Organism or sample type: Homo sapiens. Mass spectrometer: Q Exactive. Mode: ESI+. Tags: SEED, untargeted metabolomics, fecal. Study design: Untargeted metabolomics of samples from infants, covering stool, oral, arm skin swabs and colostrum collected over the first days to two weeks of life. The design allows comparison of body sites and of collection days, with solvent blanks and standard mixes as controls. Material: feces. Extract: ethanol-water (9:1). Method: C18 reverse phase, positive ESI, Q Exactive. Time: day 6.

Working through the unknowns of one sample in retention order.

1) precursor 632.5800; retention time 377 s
283.263	100	C18H35O2+
284.267	17
250.253	16	C17H32N+
262.253	8	C18H32N+
57.070	5	C4H9+
71.086	5	C5H11+
85.101	3
81.070	3
95.086	3
251.257	2
ID: Ion formula probably C37H78NO6+.
Candidates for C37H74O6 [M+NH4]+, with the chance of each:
- CCCCCCCCCCCCCCCC(=O)OCCOCCOCCOCCOCCCCCCCCCCCCC 0.27
- other 0.73

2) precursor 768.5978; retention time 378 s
260.237	100	C18H30N+
261.240	17
59.050	17	C3H7O+
264.268	16	C18H34N+
119.086	14	C9H11+
278.248	12	C18H32NO+
95.086	12	C7H11+
93.070	11	C7H9+
411.362	11	C29H47O+
265.272	10
ID: Tentatively the lipid HexCer 38:3;O3 (C44H81NO9, [M+H]+). A better scan would help confirm this.

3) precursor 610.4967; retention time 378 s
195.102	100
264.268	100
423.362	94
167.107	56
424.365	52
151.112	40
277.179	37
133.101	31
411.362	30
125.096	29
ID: Small ions: 133.101 C10H13+. Formula: undetermined. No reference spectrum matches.

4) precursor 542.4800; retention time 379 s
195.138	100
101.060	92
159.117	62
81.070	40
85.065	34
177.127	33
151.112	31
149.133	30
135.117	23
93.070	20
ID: Candidate ion formulas, none certain: C32H64NO5+, score 0.57. The first would be C32H60O5 as [M+NH4]+. Assuming C32H64NO5+: fragments: 195.138 C12H19O2+, 177.127 C12H17O+, 159.117 C12H15+, 151.112 C10H15O+, 149.133 C11H17+, 135.117 C10H15+, 101.060 C5H9O2+, 93.070 C7H9+, 85.065 C5H9O+, 81.070 C6H9+. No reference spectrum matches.

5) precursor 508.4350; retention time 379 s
111.044	100	C6H7O2+
179.107	50	C11H15O2+
161.096	48	C11H13O+
133.101	35	C10H13+
107.086	15	C8H11+
81.070	8	C6H9+
97.028	8	C5H5O2+
93.070	7	C7H9+
143.086	5	C11H11+
151.112	5	C10H15O+
ID: C31H58NO4+; most likely C31H54O4 as [M+NH4]+. No structure assigned.

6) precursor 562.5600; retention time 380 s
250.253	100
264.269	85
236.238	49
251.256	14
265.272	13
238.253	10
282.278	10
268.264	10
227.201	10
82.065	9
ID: Small ions: 82.065 C5H8N+. Candidate ion formulas, none certain: C37H72NO2+, score 0.23. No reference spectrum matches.

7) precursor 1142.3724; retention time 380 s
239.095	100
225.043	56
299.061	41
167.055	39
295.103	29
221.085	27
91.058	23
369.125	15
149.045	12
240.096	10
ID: Likely siloxane background ion.

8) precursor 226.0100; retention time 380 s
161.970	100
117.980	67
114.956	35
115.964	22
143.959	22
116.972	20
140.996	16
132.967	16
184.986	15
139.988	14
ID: Likely inorganic or metal-containing ion.

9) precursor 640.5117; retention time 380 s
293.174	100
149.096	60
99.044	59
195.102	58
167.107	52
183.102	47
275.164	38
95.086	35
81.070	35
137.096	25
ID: Small ions: 95.086 C7H11+, 81.070 C6H9+. Candidate ion formulas, none certain: C37H70NO7+, score 0.20. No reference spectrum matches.

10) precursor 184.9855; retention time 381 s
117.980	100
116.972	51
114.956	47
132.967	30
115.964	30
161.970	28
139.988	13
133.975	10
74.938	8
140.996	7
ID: Likely inorganic or metal-containing ion.

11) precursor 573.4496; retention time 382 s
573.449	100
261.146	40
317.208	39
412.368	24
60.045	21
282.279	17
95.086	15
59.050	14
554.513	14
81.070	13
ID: Ion formula probably C36H61O5+. A better scan would help confirm this.

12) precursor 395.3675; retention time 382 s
395.368	100	C29H47+ precursor
145.101	90	C11H13+
81.070	81	C6H9+
159.117	78	C12H15+
133.101	57	C10H13+
354.373	49
147.117	44	C11H15+
95.086	42	C7H11+
71.086	36	C5H11+
69.070	35	C5H9+
ID: C29H47+; most likely C29H50O2 as [M+H-2H2O]+. No structure assigned. Likely class: Steroids and steroid derivatives.

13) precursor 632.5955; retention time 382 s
283.263	100	C18H35O2+
250.253	75	C17H32N+
262.253	47	C18H32N+
284.266	15
251.256	12
268.263	9	C17H34NO+
263.256	8
264.268	7	C18H34N+
238.253	7	C16H32N+
248.238	7	C17H30N+
ID: Tentatively the lipid Cer 41:3;O2 (C41H77NO3, [M+H]+). A better scan would help confirm this.

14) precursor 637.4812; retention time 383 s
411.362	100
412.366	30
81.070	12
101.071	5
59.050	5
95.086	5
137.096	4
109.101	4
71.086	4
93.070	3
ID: Small ions: 101.071 C4H9N2O+, 81.070 C6H9+. Candidate ion formulas, none certain: C36H65N2O7+, score 0.10. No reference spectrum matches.

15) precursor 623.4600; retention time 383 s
211.094	100	C9H16NaO4+
623.464	16	C38H64NaO5+ precursor
81.070	12	C6H9+
93.070	9	C7H9+
195.102	8	C11H15O3+
107.085	8	C8H11+
212.098	5
167.107	4	C10H15O2+
95.086	4	C7H11+
183.102	4	C10H15O3+
ID: Ion formula probably C38H64NaO5+. This ion alone may not settle the call.

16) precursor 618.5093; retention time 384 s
395.367	100	C29H47+
189.112	81	C9H17O4+
413.379	53	C29H49O+
396.371	30
97.101	29	C7H13+
81.070	27	C6H9+
57.070	25	C4H9+
125.096	25	C8H13O+
171.101	23	C9H15O3+
71.086	22	C5H11+
ID: C38H68NO5+; most likely C38H64O5 as [M+NH4]+. No structure assigned.

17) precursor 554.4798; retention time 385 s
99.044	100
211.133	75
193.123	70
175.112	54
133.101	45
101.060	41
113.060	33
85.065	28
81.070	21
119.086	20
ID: Candidate ion formulas, none certain: C33H64NO5+, score 0.75. The first would be C33H60O5 as [M+NH4]+. Assuming C33H64NO5+: peaks explained: 211.133 C12H19O3+, 193.123 C12H17O2+, 175.112 C12H15O+, 133.101 C10H13+, 119.086 C9H11+, 113.060 C6H9O2+, 101.060 C5H9O2+, 99.044 C5H7O2+, 85.065 C5H9O+, 81.070 C6H9+. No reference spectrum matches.

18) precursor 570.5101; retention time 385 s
279.232	100	C18H31O2+
169.123	59	C10H17O2+
109.101	25	C8H13+
95.086	24	C7H11+
81.070	24	C6H9+
57.070	23	C4H9+
127.112	18	C8H15O+
123.117	17	C9H15+
297.243	17	C18H33O3+
280.235	16
ID: Ion formula probably C34H68NO5+.

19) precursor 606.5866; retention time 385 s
262.253	100	C18H32N+
263.256	17
250.253	11	C17H32N+
280.263	10	C18H34NO+
248.238	6	C17H30N+
82.065	4	C5H8N+
87.044	4
95.085	3
588.570	3
59.050	3
ID: Tentatively the lipid Cer 39:2;O2 (C39H75NO3, [M+H]+).

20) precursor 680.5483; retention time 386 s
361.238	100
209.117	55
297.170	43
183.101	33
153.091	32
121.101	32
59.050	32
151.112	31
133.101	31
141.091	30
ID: Small ions: 133.101 C10H13+, 121.101 C9H13+, 59.050 C3H7O+. Candidate ion formulas, none certain: C40H74NO7+, score 0.49. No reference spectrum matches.

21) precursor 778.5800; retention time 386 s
59.050	100	C3H7O+
117.091	26	C6H13O2+
57.034	17	C3H5O+
87.044	17	C4H7O2+
367.211	17
115.076	14	C6H11O2+
81.070	13	C6H9+
175.133	11	C9H19O3+
283.264	6	C18H35O2+
157.122	6	C9H17O2+
ID: Likely the lipid HexCer 37:2;O3 (C43H81NO9, [M+Na]+). This ion alone may not settle the call.

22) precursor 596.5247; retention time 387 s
279.232	100	C18H31O2+
169.123	52	C10H17O2+
109.101	26	C8H13+
81.070	26	C6H9+
95.086	25	C7H11+
57.070	20	C4H9+
297.241	17	C18H33O3+
67.055	16	C5H7+
127.112	16	C8H15O+
267.286	15
ID: C36H70NO5+; most likely C36H66O5 as [M+NH4]+. No structure assigned.

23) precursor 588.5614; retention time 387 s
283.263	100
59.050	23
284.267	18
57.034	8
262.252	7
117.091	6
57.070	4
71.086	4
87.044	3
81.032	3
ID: Small ions: 59.050 C3H7O+, 57.034 C3H5O+. Formula: undetermined. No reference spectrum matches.

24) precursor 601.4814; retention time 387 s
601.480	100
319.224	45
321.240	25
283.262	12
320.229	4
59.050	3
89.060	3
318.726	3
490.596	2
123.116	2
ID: Ion formula probably C38H65O5+. This ion alone may not settle the call.

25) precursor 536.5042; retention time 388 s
262.253	100	C18H32N+
282.279	17	C18H36NO+
263.257	16
280.263	10	C18H34NO+
250.253	8	C17H32N+
264.268	7	C18H34N+
82.065	6	C5H8N+
95.086	5	C7H11+
518.496	4	C34H64NO2+ loss of H2O
81.070	4	C6H9+
ID: Tentatively the lipid Cer 34:2;O2 (C34H65NO3, [M+H]+).

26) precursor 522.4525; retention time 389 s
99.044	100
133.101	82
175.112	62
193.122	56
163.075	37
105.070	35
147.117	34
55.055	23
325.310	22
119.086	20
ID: Candidate ion formulas, none certain: C32H60NO4+, score 0.82. Assuming C32H60NO4+: main product ions: 325.310 C21H41O2+, 193.122 C12H17O2+, 175.112 C12H15O+, 163.075 C10H11O2+, 147.117 C11H15+, 133.101 C10H13+, 119.086 C9H11+, 105.070 C8H9+, 99.044 C5H7O2+, 55.055 C4H7+. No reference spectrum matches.

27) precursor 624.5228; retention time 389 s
195.102	100	C11H15O3+
183.102	62	C10H15O3+
167.107	58	C10H15O2+
277.180	39	C17H25O3+
295.190	36	C17H27O4+
153.091	30	C9H13O2+
213.113	27	C11H17O4+
149.096	25	C10H13O+
151.112	24	C10H15O+
165.091	24	C10H13O2+
ID: Ion formula probably C37H70NO6+.

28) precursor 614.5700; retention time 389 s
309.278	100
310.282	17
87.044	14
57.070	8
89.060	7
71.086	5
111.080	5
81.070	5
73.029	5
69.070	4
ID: Candidate ion formulas, none certain: C37H76NO5+, score 0.57. The first would be C37H72O5 as [M+NH4]+. Assuming C37H76NO5+: assigned ions: 309.278 C20H37O2+, 111.080 C7H11O+, 87.044 C4H7O2+, 81.070 C6H9+, 73.029 C3H5O2+, 71.086 C5H11+, 69.070 C5H9+, 57.070 C4H9+. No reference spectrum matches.

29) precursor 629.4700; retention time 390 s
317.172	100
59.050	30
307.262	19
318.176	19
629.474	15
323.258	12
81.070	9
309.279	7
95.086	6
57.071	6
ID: Small ions: 95.086 C7H11+, 81.070 C6H9+, 59.050 C3H7O+, 57.071 C4H9+. Formula: undetermined. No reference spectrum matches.

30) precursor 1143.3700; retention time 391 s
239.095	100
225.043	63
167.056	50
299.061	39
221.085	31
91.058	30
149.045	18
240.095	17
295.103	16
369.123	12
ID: Likely siloxane background ion.

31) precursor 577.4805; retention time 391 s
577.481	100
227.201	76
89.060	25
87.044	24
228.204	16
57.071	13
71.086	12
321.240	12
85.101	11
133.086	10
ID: Small ions: 89.060 C4H9O2+, 87.044 C4H7O2+, 85.101 C6H13+, 71.086 C5H11+, 57.071 C4H9+. Possible markers: 89.060 (polyethylene glycol unit). Candidate ion formulas, none certain: C31H65N2O7+, score 0.09. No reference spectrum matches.

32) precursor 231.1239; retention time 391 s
231.124	100	C12H15N4O+ precursor
150.066	83	C7H8N3O+ loss of C5H7N
83.061	35	C4H7N2+
148.087	31	C8H10N3+ loss of C4H5NO
165.962	22
149.071	19	C8H9N2O+ loss of C4H6N2
190.097	18	C10H12N3O+ loss of C2H3N
107.061	18	C6H7N2+
121.973	17
189.114	13	C10H13N4+ loss of C2H2O
ID: C12H15N4O+; most likely C12H14N4O as [M+H]+. No structure assigned. A better scan would help confirm this.

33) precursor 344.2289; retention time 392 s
89.060	100	C4H9O2+ from *CCOCCO
163.076	97	C10H11O2+
105.034	72	C7H5O+
133.086	70	C6H13O3+ from *CCOCCOCCO
327.202	39	C14H31O8+ loss of NH3
164.079	20
177.112	17	C8H17O4+ from *CCOCCOCCOCCO
107.967	4
90.063	4
328.206	4
ID: [M+NH4]+ of C14H30O8, probably heptaethylene glycol, OCCOCCOCCOCCOCCOCCOCCO.
Candidates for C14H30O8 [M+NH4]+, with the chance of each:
- heptaethylene glycol, OCCOCCOCCOCCOCCOCCOCCO 0.89
- other 0.11

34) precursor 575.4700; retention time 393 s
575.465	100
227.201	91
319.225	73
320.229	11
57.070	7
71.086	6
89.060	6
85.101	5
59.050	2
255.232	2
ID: Small ions: 89.060 C4H9O2+, 85.101 C6H13+, 71.086 C5H11+, 57.070 C4H9+. Formula: undetermined. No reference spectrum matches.
